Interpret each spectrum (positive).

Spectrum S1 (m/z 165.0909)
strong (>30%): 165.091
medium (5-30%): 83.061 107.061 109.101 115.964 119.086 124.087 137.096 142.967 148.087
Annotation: [M+H]+ of C10H12O2; best candidate, uncertain: Duroquinone, CC1=C(C)C(=O)C(C)=C(C)C1=O. Retention time: 8.8 min.

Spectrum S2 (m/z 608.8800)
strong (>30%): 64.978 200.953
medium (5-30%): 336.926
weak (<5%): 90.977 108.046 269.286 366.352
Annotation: Likely inorganic or metal-containing ion. Estimated probability 0.80. Retention time: 8.8 min.

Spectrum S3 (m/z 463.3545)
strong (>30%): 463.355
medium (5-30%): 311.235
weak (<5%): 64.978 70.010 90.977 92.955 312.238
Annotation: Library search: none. Ranked ion formulas (unconfirmed): C27H47N2O4+ (34% of fragment height). Retention time: 8.8 min.

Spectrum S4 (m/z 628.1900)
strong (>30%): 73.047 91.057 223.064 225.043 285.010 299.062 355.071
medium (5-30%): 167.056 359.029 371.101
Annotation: Likely siloxane background ion. Estimated probability 0.95. Retention time: 8.8 min.

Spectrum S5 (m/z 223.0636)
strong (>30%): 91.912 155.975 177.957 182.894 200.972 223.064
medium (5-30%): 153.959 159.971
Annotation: Likely inorganic or metal-containing ion. Estimated probability 0.80. Retention time: 8.8 min.

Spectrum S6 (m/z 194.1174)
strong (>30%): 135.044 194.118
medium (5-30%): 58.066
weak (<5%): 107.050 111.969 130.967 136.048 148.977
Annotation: [M]+ of C11H16NO2; a weak lead is (4-carboxyphenyl)methyl-trimethylazanium, C[N+](C)(C)Cc1ccc(C(=O)O)cc1 or something close to it. Estimated probability 0.52. Retention time: 8.9 min.
Assigned peaks: 58.066: C3H8N+ (C8H8O2 lost) | 135.044: C8H7O2+ (C3H9N lost) | 194.118: C11H16NO2+ precursor
Ranked candidates for C11H16NO2 [M]+: (4-carboxyphenyl)methyl-trimethylazanium, C[N+](C)(C)Cc1ccc(C(=O)O)cc1, p=35% | (3-carboxyphenyl)methyl-trimethylazanium, C[N+](C)(C)Cc1cccc(C(=O)O)c1, p=6% | none of these, p=59%

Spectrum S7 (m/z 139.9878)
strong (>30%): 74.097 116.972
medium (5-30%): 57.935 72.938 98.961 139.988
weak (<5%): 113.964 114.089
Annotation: Likely inorganic or metal-containing ion. This scan alone may not settle the call. Estimated probability 0.78. Retention time: 8.9 min.

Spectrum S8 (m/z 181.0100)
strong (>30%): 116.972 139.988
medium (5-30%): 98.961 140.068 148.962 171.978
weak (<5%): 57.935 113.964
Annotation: Likely inorganic or metal-containing ion. Estimated probability 0.80. Retention time: 8.9 min.

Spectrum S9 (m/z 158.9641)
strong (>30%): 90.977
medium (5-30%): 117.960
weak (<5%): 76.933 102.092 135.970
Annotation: Likely inorganic or metal-containing ion. Estimated probability 0.80. Retention time: 8.9 min.

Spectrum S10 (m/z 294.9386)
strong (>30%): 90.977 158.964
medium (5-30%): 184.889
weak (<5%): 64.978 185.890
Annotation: Likely inorganic or metal-containing ion. Estimated probability 0.80. Retention time: 8.9 min.

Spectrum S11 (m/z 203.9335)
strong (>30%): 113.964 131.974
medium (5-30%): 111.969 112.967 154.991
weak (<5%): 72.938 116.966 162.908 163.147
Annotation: Likely inorganic or metal-containing ion. Estimated probability 0.80. Retention time: 8.9 min.

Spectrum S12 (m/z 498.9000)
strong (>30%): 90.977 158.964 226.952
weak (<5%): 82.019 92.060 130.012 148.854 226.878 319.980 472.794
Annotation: Likely salt cluster ion: C7H3O10F6Na6+. Estimated probability 0.96. Retention time: 8.9 min.

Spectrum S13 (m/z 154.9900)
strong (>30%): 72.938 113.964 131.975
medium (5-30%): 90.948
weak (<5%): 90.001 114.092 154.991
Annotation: Likely inorganic or metal-containing ion. Estimated probability 0.80. Retention time: 9.0 min.

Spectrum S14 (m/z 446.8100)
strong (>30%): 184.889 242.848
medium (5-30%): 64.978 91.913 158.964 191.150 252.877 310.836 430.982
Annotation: Likely inorganic or metal-containing ion. Estimated probability 0.80. Retention time: 9.0 min.

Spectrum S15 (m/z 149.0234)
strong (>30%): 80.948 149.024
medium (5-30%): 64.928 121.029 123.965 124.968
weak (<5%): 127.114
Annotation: Composition C8H5O3+; not identified further. Retention time: 9.0 min.

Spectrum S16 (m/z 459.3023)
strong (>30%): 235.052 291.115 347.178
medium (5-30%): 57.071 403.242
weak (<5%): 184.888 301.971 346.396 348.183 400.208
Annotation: Ion C28H44O3P+, likely [M+H]+ of C28H43O3P; structure open. Likely class: Benzene and substituted derivatives. Estimated probability 0.89. Retention time: 9.1 min.
Assigned peaks: 57.071: C4H9+ | 235.052: C12H12O3P+ | 291.115: C16H20O3P+ (C12H24 lost) | 347.178: C20H28O3P+ (C8H16 lost) | 403.242: C24H36O3P+ (C4H8 lost)
Ranked candidates for C28H43O3P [M+H]+: bis(2,4-ditert-butylphenyl) hydrogen phosphite, CC(C)(C)c1ccc(OP(O)Oc2ccc(C(C)(C)C)cc2C(C)(C)C)c(C(C)(C)C)c1, p=49% | bis(3,5-ditert-butylphenyl) hydrogen phosphite, CC(C)(C)c1cc(OP(O)Oc2cc(C(C)(C)C)cc(C(C)(C)C)c2)cc(C(C)(C)C)c1, p=3% | bis(3,4-ditert-butylphenyl) hydrogen phosphite, CC(C)(C)c1ccc(OP(O)Oc2ccc(C(C)(C)C)c(C(C)(C)C)c2)cc1C(C)(C)C, p=3% | none of these, p=45%

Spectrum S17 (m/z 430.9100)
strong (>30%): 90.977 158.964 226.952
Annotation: Likely inorganic or metal-containing ion. Estimated probability 0.80. Retention time: 9.2 min.

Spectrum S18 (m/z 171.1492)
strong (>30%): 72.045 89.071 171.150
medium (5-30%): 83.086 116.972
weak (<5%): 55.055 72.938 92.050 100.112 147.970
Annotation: [M+H]+ of C9H18N2O; best candidate, uncertain: 3-Cyclohexyl-1,1-dimethylurea, CN(C)C(=O)NC1CCCCC1. Estimated probability 0.58. Retention time: 9.2 min.
Assigned peaks: 55.055: C4H7+ (C5H12N2O lost) | 72.045: C3H6NO+ (C6H13N lost) | 83.086: C6H11+ (C3H8N2O lost) | 89.071: C3H9N2O+ (C6H10 lost) | 171.150: C9H19N2O+ precursor
Ranked candidates for C9H18N2O [M+H]+: 3-Cyclohexyl-1,1-dimethylurea, CN(C)C(=O)NC1CCCCC1, p=58% | none of these, p=42%

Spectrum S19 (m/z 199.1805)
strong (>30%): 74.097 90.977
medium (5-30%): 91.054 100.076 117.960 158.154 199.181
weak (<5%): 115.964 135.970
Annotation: Tentative composition C11H23N2O+. Much of the strong signal is not assigned to this ion. Retention time: 9.2 min.

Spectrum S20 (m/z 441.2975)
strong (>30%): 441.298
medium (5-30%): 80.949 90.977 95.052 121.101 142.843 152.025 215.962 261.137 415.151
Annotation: [M+Na]+ of C26H42O4; a weak lead is Maxacalcitol, C=C1C(=CC=C2CCCC3(C)C2CCC3C(C)OCCC(C)(C)O)CC(O)CC1O or something close to it. Retention time: 9.3 min.

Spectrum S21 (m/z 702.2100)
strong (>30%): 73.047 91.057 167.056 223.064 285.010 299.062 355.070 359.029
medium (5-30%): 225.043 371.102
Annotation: Likely siloxane background ion. Estimated probability 0.95. Retention time: 9.3 min.

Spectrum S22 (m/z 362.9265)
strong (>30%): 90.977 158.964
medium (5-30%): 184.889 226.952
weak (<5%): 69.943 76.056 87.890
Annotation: Likely inorganic or metal-containing ion. Estimated probability 0.80. Retention time: 9.3 min.

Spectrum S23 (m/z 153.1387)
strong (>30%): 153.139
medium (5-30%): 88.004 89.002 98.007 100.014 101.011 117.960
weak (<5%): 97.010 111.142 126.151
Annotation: Composition C9H17N2+; not identified further. Another ion of the same compound would help confirm this. Retention time: 9.3 min.

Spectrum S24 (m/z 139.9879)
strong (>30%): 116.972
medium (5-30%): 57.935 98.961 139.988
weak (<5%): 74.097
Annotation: Likely inorganic or metal-containing ion. Estimated probability 0.80. Retention time: 9.4 min.

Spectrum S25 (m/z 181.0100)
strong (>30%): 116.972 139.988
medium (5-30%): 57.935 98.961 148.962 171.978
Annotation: Likely inorganic or metal-containing ion. Estimated probability 0.80. Retention time: 9.4 min.

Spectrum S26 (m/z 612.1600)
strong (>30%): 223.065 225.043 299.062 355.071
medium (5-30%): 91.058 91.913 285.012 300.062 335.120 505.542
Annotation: Likely siloxane background ion. Estimated probability 0.95. Retention time: 9.5 min.

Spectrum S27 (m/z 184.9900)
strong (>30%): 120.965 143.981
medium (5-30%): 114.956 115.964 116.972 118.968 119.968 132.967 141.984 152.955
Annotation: Likely inorganic or metal-containing ion. Estimated probability 0.80. Retention time: 9.5 min.

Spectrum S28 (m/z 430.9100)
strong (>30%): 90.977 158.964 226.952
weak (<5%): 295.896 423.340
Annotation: Likely inorganic or metal-containing ion. Estimated probability 0.80. Retention time: 9.7 min.

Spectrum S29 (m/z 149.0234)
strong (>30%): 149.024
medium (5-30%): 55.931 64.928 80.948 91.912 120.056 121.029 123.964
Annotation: Composition C8H5O3+; not identified further. This scan alone may not settle the call. Retention time: 9.7 min.

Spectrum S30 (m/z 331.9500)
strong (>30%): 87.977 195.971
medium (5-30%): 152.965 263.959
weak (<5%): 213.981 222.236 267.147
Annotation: Likely inorganic or metal-containing ion. Estimated probability 0.80. Retention time: 9.7 min.

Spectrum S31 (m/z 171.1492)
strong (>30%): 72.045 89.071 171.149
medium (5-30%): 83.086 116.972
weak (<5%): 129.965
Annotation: Ion C9H19N2O+, likely [M+H]+ of C9H18N2O; structure open. Estimated probability 0.90. Retention time: 9.7 min.
Assigned peaks: 72.045: C3H6NO+ (C6H13N lost) | 83.086: C6H11+ (C3H8N2O lost) | 89.071: C3H9N2O+ (C6H10 lost) | 171.149: C9H19N2O+ precursor
Ranked candidates for C9H18N2O [M+H]+: 3-Cyclohexyl-1,1-dimethylurea, CN(C)C(=O)NC1CCCCC1, p=28% | none of these, p=72%

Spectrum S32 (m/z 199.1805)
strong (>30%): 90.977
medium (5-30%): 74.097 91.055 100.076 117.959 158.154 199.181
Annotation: Tentative composition C11H23N2O+. Much of the strong signal is not assigned to this ion. Retention time: 9.7 min.

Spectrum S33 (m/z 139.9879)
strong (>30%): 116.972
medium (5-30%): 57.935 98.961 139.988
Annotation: Likely inorganic or metal-containing ion. Estimated probability 0.80. Retention time: 9.9 min.

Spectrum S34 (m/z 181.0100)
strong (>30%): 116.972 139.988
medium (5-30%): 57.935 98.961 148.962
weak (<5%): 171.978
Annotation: Likely inorganic or metal-containing ion. Estimated probability 0.80. Retention time: 9.9 min.

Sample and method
Organism: Rattus norvegicus
MS platform: Q Exactive
Preparation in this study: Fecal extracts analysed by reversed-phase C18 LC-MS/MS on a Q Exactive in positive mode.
Treatment: control diet
Material: feces
Setting: chronic disruption of rhythms
Title: ONR Primary - Rat - fecal
MassIVE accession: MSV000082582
